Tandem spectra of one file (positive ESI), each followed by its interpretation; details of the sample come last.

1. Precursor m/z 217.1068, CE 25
TALL, > 33 % at m/z 80.948	90.977	155.070 [C8H11O3+ (C2H6O2 lost)]	173.081 [C8H13O4+ (C2H4O lost)]	217.106 [C10H17O5+ precursor].
MEDIUM, 8–33 % at m/z 111.044 [C6H7O2+ (C4H10O3 lost)].
SHORT, ≤ 8 % at m/z 89.060 [C4H9O2+ (C6H8O3 lost)]	101.060	129.055 [C6H9O3+ (C4H8O2 lost)]	199.096 [C10H15O4+ (H2O lost)].
Call: C10H17O5+; most likely C10H16O5 as [M+H]+. No structure assigned. (p = 0.78) The spectrum may be mixed. Retention 1255 s.
Candidates, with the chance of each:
Lactone G (AA-DEG), O=C1CCCCC(=O)OCCOCCO1 as [M+H]+ (0.29)
bis(2-hydroxyethyl) hexanedioate, O=C(CCCCC(=O)OCCO)OCCO as [M+H-H2O]+ (0.05)
something else (0.66)

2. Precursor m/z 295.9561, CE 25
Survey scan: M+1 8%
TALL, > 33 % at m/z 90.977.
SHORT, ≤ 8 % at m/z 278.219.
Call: Reads as inorganic or metal-containing ion. (p = 0.80). Retention 1255 s.

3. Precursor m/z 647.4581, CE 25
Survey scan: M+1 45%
TALL, > 33 % at m/z 647.457 [C42H64O3P+ precursor].
MEDIUM, 8–33 % at m/z 441.292.
SHORT, ≤ 8 % at m/z 75.990	80.948	90.977	97.100 [C7H13+]	99.045	147.117 [C11H15+]	216.921	232.897	291.114 [C16H20O3P+]	337.715	347.176 [C20H28O3P+]	449.677	577.060	591.394.
Call: C42H64O3P+; most likely C42H63O3P as [M+H]+. No structure assigned. Class: Benzene and substituted derivatives. A better scan would help confirm this. (p = 0.90). Retention 1255 s.
Candidates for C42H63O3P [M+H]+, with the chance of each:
Irgafos 168, CC(C)(C)c1ccc(OP(Oc2ccc(C(C)(C)C)cc2C(C)(C)C)Oc2ccc(C(C)(C)C)cc2C(C)(C)C)c(C(C)(C)C)c1 (0.39)
tris(3,5-ditert-butylphenyl) phosphite, CC(C)(C)c1cc(OP(Oc2cc(C(C)(C)C)cc(C(C)(C)C)c2)Oc2cc(C(C)(C)C)cc(C(C)(C)C)c2)cc(C(C)(C)C)c1 (0.03)
something else (0.58)

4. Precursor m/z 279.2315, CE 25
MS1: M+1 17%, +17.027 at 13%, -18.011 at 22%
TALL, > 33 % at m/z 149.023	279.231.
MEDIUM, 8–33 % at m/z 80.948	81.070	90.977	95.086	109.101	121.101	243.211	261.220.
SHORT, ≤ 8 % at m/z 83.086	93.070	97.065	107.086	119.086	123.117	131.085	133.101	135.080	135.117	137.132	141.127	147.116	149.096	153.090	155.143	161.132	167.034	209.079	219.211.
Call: Ion formula C18H31O2+; adduct and structure open. Retention 1256 s.

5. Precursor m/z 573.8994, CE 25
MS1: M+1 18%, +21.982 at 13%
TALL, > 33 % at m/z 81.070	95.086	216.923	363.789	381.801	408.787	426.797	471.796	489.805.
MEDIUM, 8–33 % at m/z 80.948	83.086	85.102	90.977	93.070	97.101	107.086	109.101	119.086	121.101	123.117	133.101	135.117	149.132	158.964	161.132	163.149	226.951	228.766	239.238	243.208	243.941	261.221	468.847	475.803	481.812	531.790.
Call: Reads as inorganic or metal-containing ion. A better scan would help confirm this. (p = 0.78). Retention 1256 s.

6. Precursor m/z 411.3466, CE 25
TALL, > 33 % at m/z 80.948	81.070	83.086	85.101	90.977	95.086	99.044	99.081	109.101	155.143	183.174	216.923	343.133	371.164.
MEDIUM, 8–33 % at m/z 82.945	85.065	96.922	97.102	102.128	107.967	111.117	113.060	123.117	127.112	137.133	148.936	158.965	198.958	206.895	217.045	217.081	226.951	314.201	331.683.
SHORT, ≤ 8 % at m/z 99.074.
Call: Fragments with one fitting formula: 155.143 C10H19O+, 137.133 C10H17+, 127.112 C8H15O+, 123.117 C9H15+, 113.060 C6H9O2+, 111.117 C8H15+, 109.101 C8H13+, 102.128 C6H16N+, 99.081 C6H11O+, 99.044 C5H7O2+, 97.102 C7H13+, 95.086 C7H11+, 85.101 C6H13+, 85.065 C5H9O+, 83.086 C6H11+, 81.070 C6H9+. No formula scored well. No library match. The spectrum may be mixed. Retention 1256 s.

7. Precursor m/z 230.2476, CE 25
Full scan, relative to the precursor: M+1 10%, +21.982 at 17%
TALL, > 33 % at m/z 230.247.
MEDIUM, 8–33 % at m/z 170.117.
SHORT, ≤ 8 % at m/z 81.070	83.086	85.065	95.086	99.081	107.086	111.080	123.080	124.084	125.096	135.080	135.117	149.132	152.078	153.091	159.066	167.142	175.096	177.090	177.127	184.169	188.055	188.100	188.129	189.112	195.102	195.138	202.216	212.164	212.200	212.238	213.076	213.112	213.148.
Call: Tentative composition C14H32NO+. This spectrum alone may not be enough to confirm it. Retention 1257 s.

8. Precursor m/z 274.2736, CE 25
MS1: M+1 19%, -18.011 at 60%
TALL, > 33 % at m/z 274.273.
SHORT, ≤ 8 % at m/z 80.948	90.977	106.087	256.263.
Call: Tentative composition C16H36NO2+. Retention 1257 s.

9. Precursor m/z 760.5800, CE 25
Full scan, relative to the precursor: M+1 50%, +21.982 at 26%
TALL, > 33 % at m/z 184.073 [C5H15NO4P+].
SHORT, ≤ 8 % at m/z 86.097	760.572.
Call: C42H83NO8P+; most likely C42H82NO8P as [M+H]+. No structure assigned. Class: Glycerophospholipids. A better scan would help confirm this. (p = 0.83). Retention 1257 s.

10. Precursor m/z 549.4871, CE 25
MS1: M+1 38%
TALL, > 33 % at m/z 549.485 [C35H65O4+ precursor].
MEDIUM, 8–33 % at m/z 81.070 [C6H9+]	83.086 [C6H11+]	95.086 [C7H11+]	97.101 [C7H13+]	109.101 [C8H13+]	344.896.
SHORT, ≤ 8 % at m/z 79.054 [C6H7+]	85.102 [C6H13+]	90.977	93.070 [C7H9+]	107.086 [C8H11+]	111.081 [C7H11O+]	111.117 [C8H15+]	121.101 [C9H13+]	123.117 [C9H15+]	125.132 [C9H17+]	135.117 [C10H15+]	137.132 [C10H17+]	149.132 [C11H17+]	151.148 [C11H19+]	158.964	165.164 [C12H21+]	211.206 [C14H27O+]	219.210 [C16H27+]	226.950	237.220	239.236 [C16H31O+]	247.243 [C18H31+]	265.252 [C18H33O+]	286.855	313.275	375.787	431.776	531.531.
Call: C35H65O4+; most likely C35H66O5 as [M+H-H2O]+. No structure assigned. Class: Glycerolipids. (p = 0.89). Retention 1257 s.

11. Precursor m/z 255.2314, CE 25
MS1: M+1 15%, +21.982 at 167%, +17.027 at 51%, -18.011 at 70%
TALL, > 33 % at m/z 80.948	81.070 [C6H9+ (C10H22O2 lost)]	83.086 [C6H11+ (C10H20O2 lost)]	95.086 [C7H11+ (C9H20O2 lost)]	109.101 [C8H13+ (C8H18O2 lost)]	121.101 [C9H13+ (C7H18O2 lost)]	135.117 [C10H15+ (C6H16O2 lost)]	149.132	195.100	219.210 [C16H27+ (2 H2O lost)]	237.185.
MEDIUM, 8–33 % at m/z 85.101 [C6H13+ (C10H18O2 lost)]	93.070 [C7H9+ (C9H22O2 lost)]	97.065 [C6H9O+ (C10H22O lost)]	97.101 [C7H13+ (C9H18O2 lost)]	99.081 [C6H11O+ (C10H20O lost)]	107.086 [C8H11+ (C8H20O2 lost)]	111.080 [C7H11O+ (C9H20O lost)]	111.117 [C8H15+ (C8H16O2 lost)]	118.972	123.117 [C9H15+ (C7H16O2 lost)]	125.096 [C8H13O+ (C8H18O lost)]	129.987	137.132 [C10H17+ (C6H14O2 lost)]	138.906	141.127 [C9H17O+ (C7H14O lost)]	153.127 [C10H17O+ (C6H14O lost)]	163.148	195.137	196.980	213.111	219.137	219.174	237.148	237.219	255.231 [C16H31O2+ precursor].
Call: Ion formula C16H31O2+; adduct and structure open. (p = 1.00). Retention 1257 s.

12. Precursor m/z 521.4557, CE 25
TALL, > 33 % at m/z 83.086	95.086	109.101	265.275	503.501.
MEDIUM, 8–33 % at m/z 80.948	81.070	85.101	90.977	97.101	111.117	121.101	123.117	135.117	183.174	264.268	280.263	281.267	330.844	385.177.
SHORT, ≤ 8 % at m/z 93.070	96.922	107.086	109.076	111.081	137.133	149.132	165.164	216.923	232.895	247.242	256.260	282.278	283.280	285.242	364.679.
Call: Fragments with one fitting formula: 149.132 C11H17+, 135.117 C10H15+, 123.117 C9H15+, 121.101 C9H13+, 111.117 C8H15+, 109.101 C8H13+, 97.101 C7H13+, 95.086 C7H11+, 93.070 C7H9+, 85.101 C6H13+, 83.086 C6H11+, 81.070 C6H9+. No formula scored well. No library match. The spectrum may be mixed. Retention 1257 s.

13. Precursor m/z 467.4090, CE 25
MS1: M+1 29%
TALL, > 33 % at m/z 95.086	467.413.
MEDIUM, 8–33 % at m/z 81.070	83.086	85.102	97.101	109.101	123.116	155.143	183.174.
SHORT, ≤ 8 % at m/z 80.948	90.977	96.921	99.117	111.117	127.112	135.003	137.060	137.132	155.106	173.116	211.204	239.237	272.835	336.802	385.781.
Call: Ranked ion formulas (unconfirmed): C29H55O4+ 0.86. Assuming C29H55O4+: fragment formulas: 239.237 C16H31O+, 183.174 C12H23O+, 155.143 C10H19O+, 155.106 C9H15O2+, 137.132 C10H17+, 137.060 C8H9O2+, 127.112 C8H15O+, 123.116 C9H15+, 111.117 C8H15+, 109.101 C8H13+, 99.117 C7H15+, 97.101 C7H13+, 95.086 C7H11+, 85.102 C6H13+, 83.086 C6H11+, 81.070 C6H9+. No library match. Retention 1258 s.

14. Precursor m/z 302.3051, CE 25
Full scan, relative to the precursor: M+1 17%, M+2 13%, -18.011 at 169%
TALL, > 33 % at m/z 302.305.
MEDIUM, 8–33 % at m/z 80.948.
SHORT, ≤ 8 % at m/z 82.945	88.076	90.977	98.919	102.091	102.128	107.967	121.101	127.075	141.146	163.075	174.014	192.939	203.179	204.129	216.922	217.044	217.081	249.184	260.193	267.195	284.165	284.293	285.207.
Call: Tentative composition C18H40NO2+. This spectrum alone may not be enough to confirm it. Retention 1258 s.

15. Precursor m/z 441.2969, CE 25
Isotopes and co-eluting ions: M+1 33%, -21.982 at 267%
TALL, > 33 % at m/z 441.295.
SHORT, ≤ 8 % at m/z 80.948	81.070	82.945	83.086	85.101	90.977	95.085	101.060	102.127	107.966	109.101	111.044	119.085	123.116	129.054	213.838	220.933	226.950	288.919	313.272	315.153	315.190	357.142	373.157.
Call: Ion formula C26H42NaO4+; adduct and structure open. This ion alone may not settle the call. Retention 1258 s.

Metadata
Species: Homo sapiens
Mass spectrometer: ABI Sciex 6600 TripleTOF
Sample: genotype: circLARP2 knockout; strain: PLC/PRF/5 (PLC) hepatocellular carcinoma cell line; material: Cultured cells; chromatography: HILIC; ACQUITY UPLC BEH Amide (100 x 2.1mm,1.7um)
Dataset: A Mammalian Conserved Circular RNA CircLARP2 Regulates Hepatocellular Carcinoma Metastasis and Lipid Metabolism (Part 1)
